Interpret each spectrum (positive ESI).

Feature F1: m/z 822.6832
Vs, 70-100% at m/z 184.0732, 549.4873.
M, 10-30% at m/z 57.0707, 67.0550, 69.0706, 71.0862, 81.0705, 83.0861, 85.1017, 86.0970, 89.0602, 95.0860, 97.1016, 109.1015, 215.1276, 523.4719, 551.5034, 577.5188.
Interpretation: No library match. Formula: undetermined. Small ions: 109.1015 C8H13+, 97.1016 C7H13+, 95.0860 C7H11+, 89.0602 C4H9O2+, 86.0970 C5H12N+, 85.1017 C6H13+, 83.0861 C6H11+, 81.0705 C6H9+, 71.0862 C5H11+, 69.0706 C5H9+, 67.0550 C5H7+, 57.0707 C4H9+. Collision energy 25.

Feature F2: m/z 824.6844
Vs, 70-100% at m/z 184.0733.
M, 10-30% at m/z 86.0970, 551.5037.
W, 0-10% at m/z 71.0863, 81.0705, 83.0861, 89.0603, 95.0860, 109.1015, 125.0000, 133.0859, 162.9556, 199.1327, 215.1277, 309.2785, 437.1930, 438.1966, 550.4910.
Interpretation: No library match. Formula: undetermined. Small ions: 95.0860 C7H11+, 89.0603 C4H9O2+, 86.0970 C5H12N+, 81.0705 C6H9+, 71.0863 C5H11+. Collision energy 25.

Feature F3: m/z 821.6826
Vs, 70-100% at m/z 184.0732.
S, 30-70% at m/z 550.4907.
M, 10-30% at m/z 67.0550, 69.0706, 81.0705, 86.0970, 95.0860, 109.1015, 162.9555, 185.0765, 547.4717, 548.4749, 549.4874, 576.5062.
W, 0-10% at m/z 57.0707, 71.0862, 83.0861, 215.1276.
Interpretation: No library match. Formula: undetermined. Small ions: 95.0860 C7H11+, 86.0970 C5H12N+, 83.0861 C6H11+, 81.0705 C6H9+, 71.0862 C5H11+, 69.0706 C5H9+, 67.0550 C5H7+, 57.0707 C4H9+. Collision energy 25.

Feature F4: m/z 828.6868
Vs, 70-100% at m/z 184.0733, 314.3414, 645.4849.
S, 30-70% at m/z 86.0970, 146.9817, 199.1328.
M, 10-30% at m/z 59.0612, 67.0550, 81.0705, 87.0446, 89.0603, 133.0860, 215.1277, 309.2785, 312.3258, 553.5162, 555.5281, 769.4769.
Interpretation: Tentative composition C48H95NO7P+. This spectrum alone may not be enough to confirm it. Collision energy 25.

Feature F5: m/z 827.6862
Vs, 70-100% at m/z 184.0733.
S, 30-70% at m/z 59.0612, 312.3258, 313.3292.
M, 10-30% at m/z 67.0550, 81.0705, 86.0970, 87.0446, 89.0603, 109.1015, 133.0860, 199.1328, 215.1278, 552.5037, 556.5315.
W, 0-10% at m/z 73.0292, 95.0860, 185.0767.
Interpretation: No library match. Formula: undetermined. Small ions: 109.1015 C8H13+, 95.0860 C7H11+, 89.0603 C4H9O2+, 87.0446 C4H7O2+, 86.0970 C5H12N+, 81.0705 C6H9+, 73.0292 C3H5O2+, 67.0550 C5H7+, 59.0612 C2H7N2+. Commonly read as 89.0603 (polyethylene glycol unit), though other structures fit. Collision energy 25.

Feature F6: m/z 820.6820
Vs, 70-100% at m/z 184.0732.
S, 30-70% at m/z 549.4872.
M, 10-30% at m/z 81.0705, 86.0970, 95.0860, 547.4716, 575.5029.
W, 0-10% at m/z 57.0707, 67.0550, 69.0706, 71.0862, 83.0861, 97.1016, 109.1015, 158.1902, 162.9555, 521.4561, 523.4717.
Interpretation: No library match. Formula: undetermined. Small ions: 97.1016 C7H13+, 95.0860 C7H11+, 86.0970 C5H12N+, 83.0861 C6H11+, 81.0705 C6H9+, 71.0862 C5H11+, 69.0706 C5H9+, 67.0550 C5H7+, 57.0707 C4H9+. Collision energy 25.

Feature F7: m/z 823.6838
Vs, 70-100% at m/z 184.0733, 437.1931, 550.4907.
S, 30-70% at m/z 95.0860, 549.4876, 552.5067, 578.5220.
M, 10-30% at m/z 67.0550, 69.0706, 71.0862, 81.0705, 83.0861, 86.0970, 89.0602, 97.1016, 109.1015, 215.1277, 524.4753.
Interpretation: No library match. Formula: undetermined. Small ions: 109.1015 C8H13+, 97.1016 C7H13+, 95.0860 C7H11+, 89.0602 C4H9O2+, 86.0970 C5H12N+, 83.0861 C6H11+, 81.0705 C6H9+, 71.0862 C5H11+, 69.0706 C5H9+, 67.0550 C5H7+. Commonly read as 89.0602 (polyethylene glycol unit), though other structures fit. Collision energy 25.

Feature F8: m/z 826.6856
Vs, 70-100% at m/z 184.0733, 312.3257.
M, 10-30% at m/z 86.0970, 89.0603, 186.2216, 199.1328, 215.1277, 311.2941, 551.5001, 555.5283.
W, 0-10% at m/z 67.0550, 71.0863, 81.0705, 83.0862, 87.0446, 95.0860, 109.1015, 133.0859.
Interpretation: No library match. Formula: undetermined. Small ions: 109.1015 C8H13+, 95.0860 C7H11+, 89.0603 C4H9O2+, 87.0446 C4H7O2+, 86.0970 C5H12N+, 83.0862 C6H11+, 81.0705 C6H9+, 71.0863 C5H11+, 67.0550 C5H7+. Commonly read as 89.0603 (polyethylene glycol unit), though other structures fit. Collision energy 25.

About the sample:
Organism or sample type: Mus musculus
Acquired on: Thermo Q Exactive Plus Orbitrap
Sample metadata: time: 12 weeks; material: liver; treatment: vehicle (PBS); sample source: Liver; condition: PBS; chromatography: None (Direct infusion)
Dataset: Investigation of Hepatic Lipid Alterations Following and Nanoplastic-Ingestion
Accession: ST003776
